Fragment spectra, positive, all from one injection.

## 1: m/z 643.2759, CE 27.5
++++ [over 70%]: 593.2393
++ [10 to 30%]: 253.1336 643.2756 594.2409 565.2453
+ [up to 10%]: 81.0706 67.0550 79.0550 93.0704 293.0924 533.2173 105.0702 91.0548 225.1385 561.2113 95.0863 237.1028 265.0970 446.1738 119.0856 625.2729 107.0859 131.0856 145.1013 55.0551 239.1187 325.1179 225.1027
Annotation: Fragments with one fitting formula: 105.0702 C8H9+, 95.0863 C7H11+, 93.0704 C7H9+, 91.0548 C7H7+, 81.0706 C6H9+, 79.0550 C6H7+. Tentative formulas, best first: C35H39N4O8+ (score 0.16, explains 85%).

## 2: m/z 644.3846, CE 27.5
++++ [over 70%]: 285.2425 [C17H33O3+]
+++ [30 to 70%]: 57.0708 [C4H9+] 95.0861 [C7H11+] 303.2533 [C17H35O4+]
++ [10 to 30%]: 71.0864 [C5H11+] 211.2057 [C14H27O+] 81.0706 [C6H9+] 67.0550 [C5H7+] 85.0291 [C4H5O2+] 109.1018 [C8H13+] 61.0292 [C2H5O2+] 85.1018 [C6H13+] 91.0396 [C3H7O3+] 79.0549 [C6H7+]
+ [up to 10%]: 93.0706 [C7H9+] 55.0550 [C4H7+] 145.0498 [C6H9O4+] 69.0706 [C5H9+] 163.0605 [C6H11O5+] 286.2452 91.0547 [C7H7+] 57.0344 [C3H5O+] 83.0862 [C6H11+] 123.1172 [C9H15+] 127.0394 [C6H7O3+] 97.0289 [C5H5O2+] 105.0704 [C8H9+] 107.0860 [C8H11+]
Annotation: Best ion formula, uncertain: C29H58NO14+.

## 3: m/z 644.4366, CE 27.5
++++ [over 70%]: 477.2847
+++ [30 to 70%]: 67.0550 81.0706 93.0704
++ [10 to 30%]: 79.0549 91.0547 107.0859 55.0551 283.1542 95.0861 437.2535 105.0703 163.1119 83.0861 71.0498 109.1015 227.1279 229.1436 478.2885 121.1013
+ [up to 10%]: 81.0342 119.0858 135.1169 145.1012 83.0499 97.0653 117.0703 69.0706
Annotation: Fragments with one fitting formula: 163.1119 C11H15O+, 145.1012 C11H13+, 135.1169 C10H15+, 121.1013 C9H13+, 119.0858 C9H11+, 117.0703 C9H9+, 109.1015 C8H13+, 107.0859 C8H11+, 105.0703 C8H9+, 97.0653 C6H9O+, 95.0861 C7H11+, 93.0704 C7H9+, 91.0547 C7H7+, 83.0861 C6H11+, 83.0499 C5H7O+, 81.0706 C6H9+, 81.0342 C5H5O+, 79.0549 C6H7+, 71.0498 C4H7O+. Commonly read as 91.0547 (benzyl or tropylium), though other structures fit.

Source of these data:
Source given for the study: Lygodium japonicum
Acquired on: Q Exactive
Project: Reference metabolome of Lygodium japonicum, several tissues, redundant spectra removed
